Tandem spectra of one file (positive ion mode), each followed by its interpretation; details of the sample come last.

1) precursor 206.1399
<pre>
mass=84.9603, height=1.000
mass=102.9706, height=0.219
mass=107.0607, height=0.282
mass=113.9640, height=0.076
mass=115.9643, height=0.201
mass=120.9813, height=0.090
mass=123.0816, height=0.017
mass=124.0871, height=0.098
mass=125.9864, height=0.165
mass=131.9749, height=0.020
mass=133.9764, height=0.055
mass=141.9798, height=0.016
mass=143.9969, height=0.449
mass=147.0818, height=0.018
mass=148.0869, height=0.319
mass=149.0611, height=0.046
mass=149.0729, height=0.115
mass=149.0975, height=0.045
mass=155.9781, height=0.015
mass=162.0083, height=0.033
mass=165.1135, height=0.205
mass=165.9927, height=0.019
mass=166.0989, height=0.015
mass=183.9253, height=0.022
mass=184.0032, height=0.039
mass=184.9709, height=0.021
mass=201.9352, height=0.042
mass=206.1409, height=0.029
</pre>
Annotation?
Tentative composition C10H16N5+. This spectrum alone may not be enough to confirm it. Some main peaks are unassigned, so the spectrum may be mixed. Retention time: 8.0 min.

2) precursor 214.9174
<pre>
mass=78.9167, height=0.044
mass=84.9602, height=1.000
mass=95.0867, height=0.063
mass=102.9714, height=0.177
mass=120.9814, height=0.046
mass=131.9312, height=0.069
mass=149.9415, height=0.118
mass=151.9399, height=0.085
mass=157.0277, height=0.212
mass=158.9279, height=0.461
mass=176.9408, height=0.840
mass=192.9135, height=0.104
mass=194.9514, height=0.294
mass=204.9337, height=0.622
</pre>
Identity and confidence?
Reads as inorganic or metal-containing ion. (p = 0.80). Retention time: 8.0 min.

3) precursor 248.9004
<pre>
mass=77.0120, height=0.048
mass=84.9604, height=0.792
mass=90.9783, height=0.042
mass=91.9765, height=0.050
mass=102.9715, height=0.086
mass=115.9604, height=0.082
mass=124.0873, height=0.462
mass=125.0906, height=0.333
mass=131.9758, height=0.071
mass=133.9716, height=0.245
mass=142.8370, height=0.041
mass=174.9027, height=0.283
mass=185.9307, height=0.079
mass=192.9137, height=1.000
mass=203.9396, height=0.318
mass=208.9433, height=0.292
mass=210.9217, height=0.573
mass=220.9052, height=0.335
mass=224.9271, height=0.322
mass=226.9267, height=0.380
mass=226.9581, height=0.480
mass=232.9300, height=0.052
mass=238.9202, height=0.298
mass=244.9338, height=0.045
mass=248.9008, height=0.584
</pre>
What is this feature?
Reads as inorganic or metal-containing ion. (p = 0.80). Retention time: 8.0 min.

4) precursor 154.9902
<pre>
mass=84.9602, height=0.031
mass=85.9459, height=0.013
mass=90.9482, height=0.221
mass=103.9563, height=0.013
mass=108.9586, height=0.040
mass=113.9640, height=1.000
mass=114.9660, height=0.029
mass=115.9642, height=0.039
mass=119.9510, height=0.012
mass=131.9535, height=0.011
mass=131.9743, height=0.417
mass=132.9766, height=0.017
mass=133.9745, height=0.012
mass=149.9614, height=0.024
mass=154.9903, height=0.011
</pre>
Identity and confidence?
Reads as inorganic or metal-containing ion. (p = 0.80). Retention time: 8.0 min.

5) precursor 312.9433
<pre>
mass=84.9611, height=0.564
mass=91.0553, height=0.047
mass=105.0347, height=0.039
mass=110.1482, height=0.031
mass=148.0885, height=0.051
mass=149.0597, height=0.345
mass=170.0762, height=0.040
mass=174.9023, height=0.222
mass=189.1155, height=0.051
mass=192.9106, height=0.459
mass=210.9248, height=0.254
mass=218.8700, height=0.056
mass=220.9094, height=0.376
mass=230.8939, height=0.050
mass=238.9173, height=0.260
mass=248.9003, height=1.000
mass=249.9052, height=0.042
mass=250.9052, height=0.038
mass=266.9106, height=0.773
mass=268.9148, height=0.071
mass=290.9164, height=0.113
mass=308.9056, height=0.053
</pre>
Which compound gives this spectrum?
Reads as inorganic or metal-containing ion. (p = 0.80). Retention time: 8.0 min.

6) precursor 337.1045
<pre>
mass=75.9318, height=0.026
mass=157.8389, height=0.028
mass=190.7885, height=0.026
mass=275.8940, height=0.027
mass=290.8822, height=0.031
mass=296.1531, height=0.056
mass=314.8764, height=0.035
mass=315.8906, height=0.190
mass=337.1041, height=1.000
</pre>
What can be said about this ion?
Ion formula C18H18NaO5+; adduct and structure open. This ion alone may not settle the call. Retention time: 8.0 min.

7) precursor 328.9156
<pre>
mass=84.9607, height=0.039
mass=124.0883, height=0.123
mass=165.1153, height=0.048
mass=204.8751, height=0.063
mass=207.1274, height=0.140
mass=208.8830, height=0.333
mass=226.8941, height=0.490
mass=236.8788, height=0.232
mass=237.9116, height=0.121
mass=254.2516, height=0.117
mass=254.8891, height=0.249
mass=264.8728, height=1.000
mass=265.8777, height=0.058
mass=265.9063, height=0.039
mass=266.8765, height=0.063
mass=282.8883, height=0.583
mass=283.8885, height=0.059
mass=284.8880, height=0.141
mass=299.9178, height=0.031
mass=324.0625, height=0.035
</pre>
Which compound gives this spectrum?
Reads as inorganic or metal-containing ion. (p = 0.80). Retention time: 8.0 min.

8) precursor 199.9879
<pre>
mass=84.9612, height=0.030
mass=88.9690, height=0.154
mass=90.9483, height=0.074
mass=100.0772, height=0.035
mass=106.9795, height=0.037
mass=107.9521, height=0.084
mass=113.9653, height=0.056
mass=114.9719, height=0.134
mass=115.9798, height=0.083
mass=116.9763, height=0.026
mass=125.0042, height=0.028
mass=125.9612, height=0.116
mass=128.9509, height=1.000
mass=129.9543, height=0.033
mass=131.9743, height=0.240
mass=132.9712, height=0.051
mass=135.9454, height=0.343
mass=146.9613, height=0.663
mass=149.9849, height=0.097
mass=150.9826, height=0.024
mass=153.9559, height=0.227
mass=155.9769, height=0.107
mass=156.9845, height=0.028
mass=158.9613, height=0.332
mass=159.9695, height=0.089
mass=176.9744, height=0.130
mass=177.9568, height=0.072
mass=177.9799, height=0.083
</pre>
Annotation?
Reads as inorganic or metal-containing ion. (p = 0.80). Retention time: 8.0 min.

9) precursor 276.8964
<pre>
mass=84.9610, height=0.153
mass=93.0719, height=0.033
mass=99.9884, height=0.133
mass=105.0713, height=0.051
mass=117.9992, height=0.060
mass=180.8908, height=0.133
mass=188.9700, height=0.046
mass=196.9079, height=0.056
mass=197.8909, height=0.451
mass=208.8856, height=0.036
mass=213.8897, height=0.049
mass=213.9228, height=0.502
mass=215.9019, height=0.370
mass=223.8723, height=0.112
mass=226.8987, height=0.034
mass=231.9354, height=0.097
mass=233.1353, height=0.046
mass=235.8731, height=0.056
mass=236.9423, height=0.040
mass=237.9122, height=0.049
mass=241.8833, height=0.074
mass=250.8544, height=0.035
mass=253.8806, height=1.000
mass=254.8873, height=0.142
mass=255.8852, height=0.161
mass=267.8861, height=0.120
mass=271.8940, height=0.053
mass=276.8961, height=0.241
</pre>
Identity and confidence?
Reads as inorganic or metal-containing ion. (p = 0.80). Retention time: 8.0 min.

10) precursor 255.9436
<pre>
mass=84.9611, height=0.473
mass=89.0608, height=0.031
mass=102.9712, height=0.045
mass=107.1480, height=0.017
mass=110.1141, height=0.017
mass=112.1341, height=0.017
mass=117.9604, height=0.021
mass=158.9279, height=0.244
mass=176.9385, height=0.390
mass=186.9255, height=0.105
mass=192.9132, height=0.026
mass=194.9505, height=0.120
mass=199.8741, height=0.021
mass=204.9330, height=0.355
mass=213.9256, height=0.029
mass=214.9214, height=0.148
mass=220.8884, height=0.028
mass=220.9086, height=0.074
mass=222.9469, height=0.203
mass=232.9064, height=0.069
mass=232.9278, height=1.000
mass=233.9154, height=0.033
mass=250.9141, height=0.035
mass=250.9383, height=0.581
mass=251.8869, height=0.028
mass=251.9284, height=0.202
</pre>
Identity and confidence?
Reads as inorganic or metal-containing ion. (p = 0.80). Retention time: 8.0 min.

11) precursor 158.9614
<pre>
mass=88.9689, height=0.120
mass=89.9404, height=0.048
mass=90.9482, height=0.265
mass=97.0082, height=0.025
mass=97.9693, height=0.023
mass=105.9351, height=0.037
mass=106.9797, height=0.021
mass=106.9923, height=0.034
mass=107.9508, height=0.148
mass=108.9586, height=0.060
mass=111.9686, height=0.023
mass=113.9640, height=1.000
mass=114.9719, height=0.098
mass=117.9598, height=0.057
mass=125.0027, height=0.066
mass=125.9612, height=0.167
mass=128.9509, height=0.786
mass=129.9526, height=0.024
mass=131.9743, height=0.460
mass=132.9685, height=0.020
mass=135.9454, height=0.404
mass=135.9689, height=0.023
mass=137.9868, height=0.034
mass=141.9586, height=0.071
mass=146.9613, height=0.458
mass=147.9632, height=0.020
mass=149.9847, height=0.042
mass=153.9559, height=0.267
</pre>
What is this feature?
Reads as inorganic or metal-containing ion. (p = 0.80). Retention time: 8.0 min.

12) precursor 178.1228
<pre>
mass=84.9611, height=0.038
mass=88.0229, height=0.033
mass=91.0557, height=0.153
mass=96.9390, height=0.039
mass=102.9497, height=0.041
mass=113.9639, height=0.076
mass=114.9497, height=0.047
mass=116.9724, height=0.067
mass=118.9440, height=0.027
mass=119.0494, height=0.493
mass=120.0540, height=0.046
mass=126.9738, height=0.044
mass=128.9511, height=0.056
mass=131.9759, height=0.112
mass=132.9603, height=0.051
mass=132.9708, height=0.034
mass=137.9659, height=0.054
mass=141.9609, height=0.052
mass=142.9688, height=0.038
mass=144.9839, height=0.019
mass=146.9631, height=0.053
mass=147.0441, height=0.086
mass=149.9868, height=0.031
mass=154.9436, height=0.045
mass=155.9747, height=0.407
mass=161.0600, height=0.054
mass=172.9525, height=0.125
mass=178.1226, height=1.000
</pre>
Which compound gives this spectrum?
Tentative composition C11H16NO+. Retention time: 8.0 min.

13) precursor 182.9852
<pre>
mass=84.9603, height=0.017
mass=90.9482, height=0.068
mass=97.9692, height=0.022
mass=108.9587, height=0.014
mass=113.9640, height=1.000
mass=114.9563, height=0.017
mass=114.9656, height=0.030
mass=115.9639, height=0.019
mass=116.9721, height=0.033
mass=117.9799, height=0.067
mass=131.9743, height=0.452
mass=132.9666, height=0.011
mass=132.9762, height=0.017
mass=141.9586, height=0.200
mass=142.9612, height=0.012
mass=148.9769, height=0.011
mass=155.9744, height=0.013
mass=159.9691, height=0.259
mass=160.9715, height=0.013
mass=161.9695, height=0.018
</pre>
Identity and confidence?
Reads as inorganic or metal-containing ion. (p = 0.80). Retention time: 8.0 min.

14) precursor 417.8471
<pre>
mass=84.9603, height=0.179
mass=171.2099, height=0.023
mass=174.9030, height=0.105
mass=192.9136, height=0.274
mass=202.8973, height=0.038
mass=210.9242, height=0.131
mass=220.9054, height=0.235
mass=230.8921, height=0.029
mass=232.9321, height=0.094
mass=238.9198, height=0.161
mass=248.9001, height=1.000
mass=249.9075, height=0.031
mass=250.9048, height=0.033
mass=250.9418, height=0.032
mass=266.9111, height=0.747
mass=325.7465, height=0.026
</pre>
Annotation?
Reads as inorganic or metal-containing ion. (p = 0.80). Retention time: 8.0 min.

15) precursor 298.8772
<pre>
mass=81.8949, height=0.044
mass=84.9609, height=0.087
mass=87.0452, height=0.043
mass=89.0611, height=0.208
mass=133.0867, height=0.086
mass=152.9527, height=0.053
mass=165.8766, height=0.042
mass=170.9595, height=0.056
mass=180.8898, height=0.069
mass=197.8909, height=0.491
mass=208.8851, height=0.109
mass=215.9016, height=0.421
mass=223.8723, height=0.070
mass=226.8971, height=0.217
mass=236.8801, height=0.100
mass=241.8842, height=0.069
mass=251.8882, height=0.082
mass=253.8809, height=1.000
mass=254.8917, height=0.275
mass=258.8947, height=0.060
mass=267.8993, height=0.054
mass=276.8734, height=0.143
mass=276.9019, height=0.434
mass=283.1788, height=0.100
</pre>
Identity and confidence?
Reads as inorganic or metal-containing ion. (p = 0.80). Retention time: 8.0 min.

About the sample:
Organism or sample type: Homo sapiens
Acquired on: Q Exactive
Preparation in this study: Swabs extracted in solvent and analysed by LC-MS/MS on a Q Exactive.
Material: skin swab
Dataset: MS Group 3 through 3
Repository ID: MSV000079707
